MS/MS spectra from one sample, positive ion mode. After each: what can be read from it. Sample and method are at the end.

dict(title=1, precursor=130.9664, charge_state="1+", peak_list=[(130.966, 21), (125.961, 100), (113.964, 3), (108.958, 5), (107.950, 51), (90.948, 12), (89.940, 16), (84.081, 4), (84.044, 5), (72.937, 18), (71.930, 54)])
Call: Reads as inorganic or metal-containing ion. RT = 0.6 min

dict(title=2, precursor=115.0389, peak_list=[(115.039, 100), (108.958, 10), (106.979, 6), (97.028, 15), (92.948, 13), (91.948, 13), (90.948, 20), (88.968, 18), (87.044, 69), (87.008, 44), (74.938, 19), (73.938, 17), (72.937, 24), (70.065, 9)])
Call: Precursor loses H2O to 97.028, CO to 87.044, C2H4 to 87.008. Small ions: 97.028 C5H5O2+, 87.044 C4H7O2+, 87.008 C3H3O3+. RT = 0.6 min

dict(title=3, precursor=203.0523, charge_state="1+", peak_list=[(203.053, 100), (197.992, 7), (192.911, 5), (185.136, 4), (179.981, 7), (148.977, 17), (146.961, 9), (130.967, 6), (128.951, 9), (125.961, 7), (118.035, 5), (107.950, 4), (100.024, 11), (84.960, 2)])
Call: Best ion formula, uncertain: C6H12NaO6+. Another ion of the same compound would help confirm this. RT = 0.6 min

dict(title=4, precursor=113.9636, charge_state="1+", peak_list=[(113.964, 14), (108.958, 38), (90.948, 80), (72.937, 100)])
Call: Likely iron adduct ion: FeC2H4NO+. RT = 0.7 min

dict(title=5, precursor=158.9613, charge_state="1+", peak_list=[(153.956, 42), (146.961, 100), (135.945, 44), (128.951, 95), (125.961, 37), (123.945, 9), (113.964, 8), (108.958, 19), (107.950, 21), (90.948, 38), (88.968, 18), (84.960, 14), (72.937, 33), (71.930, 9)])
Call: Reads as inorganic or metal-containing ion. RT = 0.7 min

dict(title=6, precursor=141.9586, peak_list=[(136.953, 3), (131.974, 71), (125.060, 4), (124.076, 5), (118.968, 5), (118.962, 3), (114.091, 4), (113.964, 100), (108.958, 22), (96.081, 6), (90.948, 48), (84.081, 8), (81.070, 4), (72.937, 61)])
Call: Reads as inorganic or metal-containing ion. RT = 0.7 min

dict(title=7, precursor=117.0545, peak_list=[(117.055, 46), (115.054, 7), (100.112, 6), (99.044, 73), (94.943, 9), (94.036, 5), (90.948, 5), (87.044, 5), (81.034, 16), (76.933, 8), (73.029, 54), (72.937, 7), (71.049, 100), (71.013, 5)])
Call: C5H9O3+; most likely C5H8O3 as [M+H]+. No structure assigned. RT = 0.7 min.
Assigned peaks: 71.013: C3H3O2+ loss of C2H6O | 71.049: C4H7O+ loss of CH2O2 | 73.029: C3H5O2+ loss of C2H4O | 81.034: C5H5O+ loss of 2 H2O | 87.044: C4H7O2+ loss of CH2O | 99.044: C5H7O2+ loss of H2O | 117.055: C5H9O3+ (precursor)

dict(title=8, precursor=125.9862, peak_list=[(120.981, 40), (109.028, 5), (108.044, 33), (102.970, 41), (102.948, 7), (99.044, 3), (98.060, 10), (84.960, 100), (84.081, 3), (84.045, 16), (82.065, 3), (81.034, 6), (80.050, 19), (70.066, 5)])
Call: Likely calcium adduct ion: CaC3H4NO2+. RT = 0.7 min

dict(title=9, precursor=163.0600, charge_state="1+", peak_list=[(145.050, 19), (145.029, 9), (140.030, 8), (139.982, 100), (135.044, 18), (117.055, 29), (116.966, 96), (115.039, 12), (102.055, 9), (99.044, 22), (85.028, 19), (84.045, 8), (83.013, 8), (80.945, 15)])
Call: The ion is C6H11O5+. Some main peaks are unassigned, so the spectrum may be mixed. RT = 0.7 min

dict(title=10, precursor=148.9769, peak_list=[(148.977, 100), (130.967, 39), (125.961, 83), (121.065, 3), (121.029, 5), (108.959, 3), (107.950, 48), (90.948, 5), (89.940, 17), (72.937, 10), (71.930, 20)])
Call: Likely iron adduct ion: FeC2H7NO3+. RT = 0.7 min

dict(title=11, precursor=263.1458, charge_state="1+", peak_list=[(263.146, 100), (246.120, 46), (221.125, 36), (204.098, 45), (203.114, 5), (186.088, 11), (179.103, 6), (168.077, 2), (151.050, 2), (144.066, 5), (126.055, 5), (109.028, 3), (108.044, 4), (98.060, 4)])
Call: Tentatively Streptidine, NC(N)=NC1C(O)C(O)C(O)C(N=C(N)N)C1O (C8H18N6O4, [M+H]+). Class: Organooxygen compounds. RT = 0.8 min.
Possible structures for C8H18N6O4 [M+H]+ (probability): Streptidine, NC(N)=NC1C(O)C(O)C(O)C(N=C(N)N)C1O (0.54) | NN=CNC1C(O)C(O)C(O)C(N=C(N)N)C1O (0.05) | not listed (0.41)
Assigned peaks: 98.060: C5H8NO+ loss of C3H11N5O3 | 168.077: C7H10N3O2+ loss of CH9N3O2 | 179.103: C6H15N2O4+ loss of C2H4N4 | 186.088: C7H12N3O3+ loss of CH7N3O | 203.114: C7H15N4O3+ loss of CH4N2O | 204.098: C7H14N3O4+ loss of CH5N3 | 221.125: C7H17N4O4+ loss of CH2N2 | 246.120: C8H16N5O4+ loss of NH3 | 263.146: C8H19N6O4+ (precursor)

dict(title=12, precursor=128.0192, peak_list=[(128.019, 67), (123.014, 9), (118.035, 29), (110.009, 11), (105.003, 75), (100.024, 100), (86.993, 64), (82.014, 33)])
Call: Likely magnesium adduct ion: MgC3H6NO3+. RT = 0.8 min

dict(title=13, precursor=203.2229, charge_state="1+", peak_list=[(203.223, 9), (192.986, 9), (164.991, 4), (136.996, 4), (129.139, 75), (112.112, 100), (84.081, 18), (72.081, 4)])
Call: [M+H]+ of C10H26N4: Spermine, NCCCNCCCCNCCCN. Some main peaks are unassigned, so the spectrum may be mixed. RT = 0.8 min

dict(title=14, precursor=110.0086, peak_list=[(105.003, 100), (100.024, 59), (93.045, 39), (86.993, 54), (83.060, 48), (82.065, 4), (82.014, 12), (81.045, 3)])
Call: Likely magnesium adduct ion: MgC3H4NO2+. RT = 0.9 min

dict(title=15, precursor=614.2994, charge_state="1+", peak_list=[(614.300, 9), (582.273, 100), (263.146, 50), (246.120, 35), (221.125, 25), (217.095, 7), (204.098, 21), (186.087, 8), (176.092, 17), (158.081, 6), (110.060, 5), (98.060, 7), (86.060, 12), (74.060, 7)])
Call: Precursor loses CH4O to 582.273. Small ions: 158.081 C7H12NO3+, 98.060 C5H8NO+, 86.060 C4H8NO+, 74.060 C3H8NO+. RT = 1.0 min

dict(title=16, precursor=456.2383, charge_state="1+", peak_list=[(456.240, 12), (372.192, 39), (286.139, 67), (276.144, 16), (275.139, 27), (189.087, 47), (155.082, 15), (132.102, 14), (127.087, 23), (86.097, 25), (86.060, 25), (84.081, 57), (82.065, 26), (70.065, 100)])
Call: Small ions: 155.082 C7H11N2O2+, 132.102 C6H14NO2+, 127.087 C6H11N2O+, 86.097 C5H12N+, 86.060 C4H8NO+, 84.081 C5H10N+, 82.065 C5H8N+, 70.065 C4H8N+. Commonly read as 86.097 (leucine or isoleucine immonium), 84.081 (lysine or pipecolate immonium), 70.065 (proline immonium), though other structures fit. RT = 1.3 min

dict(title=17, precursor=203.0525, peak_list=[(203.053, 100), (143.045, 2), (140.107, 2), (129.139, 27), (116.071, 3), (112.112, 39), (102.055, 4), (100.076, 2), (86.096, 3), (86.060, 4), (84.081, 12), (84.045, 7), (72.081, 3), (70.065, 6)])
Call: Small ions: 143.045 C5H7N2O3+, 84.045 C4H6NO+. Commonly read as 84.045 (glutamate or glutamine fragment), though other structures fit. RT = 1.5 min

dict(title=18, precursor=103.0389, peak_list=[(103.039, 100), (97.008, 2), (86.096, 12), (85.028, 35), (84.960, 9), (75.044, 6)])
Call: Precursor loses H2O to 85.028, CO to 75.044. Small ions: 85.028 C4H5O2+, 75.044 C3H7O2+. RT = 1.5 min

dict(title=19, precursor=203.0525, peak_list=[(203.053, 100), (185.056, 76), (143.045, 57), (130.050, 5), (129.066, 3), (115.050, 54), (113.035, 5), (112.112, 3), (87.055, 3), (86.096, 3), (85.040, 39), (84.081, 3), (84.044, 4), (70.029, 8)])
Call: Best ion formula, uncertain: C6H12NaO6+. A better scan would help confirm this. Some main peaks are unassigned, so the spectrum may be mixed. RT = 1.6 min

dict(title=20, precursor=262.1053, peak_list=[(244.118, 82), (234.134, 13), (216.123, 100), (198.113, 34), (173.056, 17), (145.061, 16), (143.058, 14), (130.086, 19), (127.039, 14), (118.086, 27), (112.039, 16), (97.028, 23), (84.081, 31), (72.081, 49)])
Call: Small ions: 173.056 C6H9N2O4+, 145.061 C5H9N2O3+, 130.086 C6H12NO2+, 127.039 C6H7O3+, 118.086 C5H12NO2+, 112.039 C5H6NO2+, 97.028 C5H5O2+, 84.081 C5H10N+, 72.081 C4H10N+. Commonly read as 84.081 (lysine or pipecolate immonium), though other structures fit. RT = 1.7 min

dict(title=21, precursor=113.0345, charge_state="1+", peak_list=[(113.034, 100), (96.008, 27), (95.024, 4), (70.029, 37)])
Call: [M+H]+ of C4H4N2O2, probably Uracil, O=c1cc[nH]c(=O)[nH]1. Class: Diazines. RT = 1.7 min.
Possible structures for C4H4N2O2 [M+H]+ (probability): Uracil, O=c1cc[nH]c(=O)[nH]1 (0.80) | not listed (0.20)
Assigned peaks: 70.029: C3H4NO+ loss of HNCO | 95.024: C4H3N2O+ loss of H2O | 96.008: C4H2NO2+ loss of NH3 | 113.034: C4H5N2O2+ (precursor)

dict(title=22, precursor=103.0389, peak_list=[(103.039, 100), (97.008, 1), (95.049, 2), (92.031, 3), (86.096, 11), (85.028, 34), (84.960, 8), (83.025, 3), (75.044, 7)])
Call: Precursor loses H2O to 85.028, CO to 75.044. Small ions: 85.028 C4H5O2+, 75.044 C3H7O2+. RT = 1.8 min

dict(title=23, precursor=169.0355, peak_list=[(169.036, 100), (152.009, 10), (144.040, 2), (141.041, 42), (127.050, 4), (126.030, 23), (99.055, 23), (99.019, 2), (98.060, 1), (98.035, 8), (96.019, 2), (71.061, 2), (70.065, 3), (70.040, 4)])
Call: Tentatively Uric acid, O=c1[nH]c(=O)c2[nH]c(O)nc2[nH]1 (C5H4N4O3, [M+H]+). RT = 1.9 min.
Possible structures for C5H4N4O3 [M+H]+ (probability): Uric acid, O=c1[nH]c(=O)c2[nH]c(O)nc2[nH]1 (0.56) | 2,4-dihydro-1H-pyrazolo[4,3-d]pyrimidine-3,5,7-trione, O=c1[nH]c(=O)c2[nH][nH]c(=O)c2[nH]1 (0.03) | not listed (0.41)
Assigned peaks: 96.019: C3H2N3O+ loss of C2H3NO2 | 98.035: C3H4N3O+ loss of C2HNO2 | 99.019: C3H3N2O2+ loss of C2H2N2O | 126.030: C4H4N3O2+ loss of HNCO | 141.041: C4H5N4O2+ loss of CO | 169.036: C5H5N4O3+ (precursor)

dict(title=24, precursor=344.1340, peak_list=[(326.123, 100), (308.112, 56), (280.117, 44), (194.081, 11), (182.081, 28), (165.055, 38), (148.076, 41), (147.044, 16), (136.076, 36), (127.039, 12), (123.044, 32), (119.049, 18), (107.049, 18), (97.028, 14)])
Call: Likely N-Fructosyl tyrosine, O=C(O)C(Cc1ccc(O)cc1)NCC1(O)OC(CO)C(O)C1O or a close isomer (C15H21NO8, [M+H]+). Class: Carboxylic acids and derivatives. RT = 1.9 min.
Possible structures for C15H21NO8 [M+H]+ (probability): N-(1-deoxy-fructopyranos-1-yl)-tyrosine betaine, O=C(O)C(Cc1ccc(O)cc1)NCC1(O)OCC(O)C(O)C1O (0.18) | N-Fructosyl tyrosine, O=C(O)C(Cc1ccc(O)cc1)NCC1(O)OC(CO)C(O)C1O (0.17) | O=C(O)C(Cc1ccc(O)cc1)NCC(=O)C(O)C(O)C(O)CO (0.03) | not listed (0.62)
Assigned peaks: 97.028: C5H5O2+ | 107.049: C7H7O+ | 119.049: C8H7O+ | 123.044: C7H7O2+ | 127.039: C6H7O3+ | 136.076: C8H10NO+ | 147.044: C9H7O2+ loss of C6H15NO6 | 148.076: C9H10NO+ loss of C6H12O7 | 165.055: C9H9O3+ loss of C6H13NO5 | 182.081: C9H12NO3+ loss of C6H10O5 | 194.081: C10H12NO3+ loss of C5H10O5 | 280.117: C14H18NO5+ loss of CH2O2 + H2O | 308.112: C15H18NO6+ loss of 2 H2O | 326.123: C15H20NO7+ loss of H2O

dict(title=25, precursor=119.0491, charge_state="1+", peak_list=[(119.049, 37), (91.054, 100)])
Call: The ion is C8H7O+. A better scan would help confirm this. RT = 2.0 min.
Possible structures for C8H8O2 [M+H-H2O]+ (probability): Phenylacetic acid, O=C(O)Cc1ccccc1 (0.46) | not listed (0.54)
Assigned peaks: 91.054: C7H7+ loss of CO | 119.049: C8H7O+ (precursor)

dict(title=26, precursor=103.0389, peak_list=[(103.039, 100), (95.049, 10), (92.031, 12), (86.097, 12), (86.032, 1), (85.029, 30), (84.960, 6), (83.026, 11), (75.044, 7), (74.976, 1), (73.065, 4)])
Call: Precursor loses H2O to 85.029, CO to 75.044. Small ions: 85.029 C4H5O2+, 75.044 C3H7O2+. RT = 2.0 min

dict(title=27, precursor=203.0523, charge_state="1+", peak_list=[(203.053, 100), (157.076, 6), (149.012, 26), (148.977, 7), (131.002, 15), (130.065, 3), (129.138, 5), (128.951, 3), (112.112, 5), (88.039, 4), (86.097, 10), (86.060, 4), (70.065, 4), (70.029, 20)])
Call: Small ions: 157.076 C10H9N2+, 130.065 C9H8N+. RT = 2.0 min

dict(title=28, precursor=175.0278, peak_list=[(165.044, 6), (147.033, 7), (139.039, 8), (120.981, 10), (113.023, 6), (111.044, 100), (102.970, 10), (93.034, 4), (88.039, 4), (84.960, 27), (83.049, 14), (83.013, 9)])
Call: Likely calcium adduct ion: CaC5H11O4+. RT = 2.1 min

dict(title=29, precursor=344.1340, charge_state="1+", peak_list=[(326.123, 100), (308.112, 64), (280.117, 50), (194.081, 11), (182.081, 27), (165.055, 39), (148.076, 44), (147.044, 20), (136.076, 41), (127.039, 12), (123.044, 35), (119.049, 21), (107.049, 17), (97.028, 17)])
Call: Likely N-Fructosyl tyrosine, O=C(O)C(Cc1ccc(O)cc1)NCC1(O)OC(CO)C(O)C1O or a close isomer (C15H21NO8, [M+H]+). Class: Carboxylic acids and derivatives. RT = 2.1 min.
Possible structures for C15H21NO8 [M+H]+ (probability): N-(1-deoxy-fructopyranos-1-yl)-tyrosine betaine, O=C(O)C(Cc1ccc(O)cc1)NCC1(O)OCC(O)C(O)C1O (0.18) | N-Fructosyl tyrosine, O=C(O)C(Cc1ccc(O)cc1)NCC1(O)OC(CO)C(O)C1O (0.17) | O=C(O)C(Cc1ccc(O)cc1)NCC(=O)C(O)C(O)C(O)CO (0.03) | not listed (0.62)
Assigned peaks: 97.028: C5H5O2+ | 107.049: C7H7O+ | 119.049: C8H7O+ | 123.044: C7H7O2+ | 127.039: C6H7O3+ | 136.076: C8H10NO+ | 147.044: C9H7O2+ loss of C6H15NO6 | 148.076: C9H10NO+ loss of C6H12O7 | 165.055: C9H9O3+ loss of C6H13NO5 | 182.081: C9H12NO3+ loss of C6H10O5 | 194.081: C10H12NO3+ loss of C5H10O5 | 280.117: C14H18NO5+ loss of CH2O2 + H2O | 308.112: C15H18NO6+ loss of 2 H2O | 326.123: C15H20NO7+ loss of H2O

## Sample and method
Species: Penicillium
Acquired on: Q Exactive
Extract: methanol-water (1:1)
Method: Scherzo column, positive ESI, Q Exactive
Material: fungal Filtrate
Study: Tomato Endophyte Positive Mode
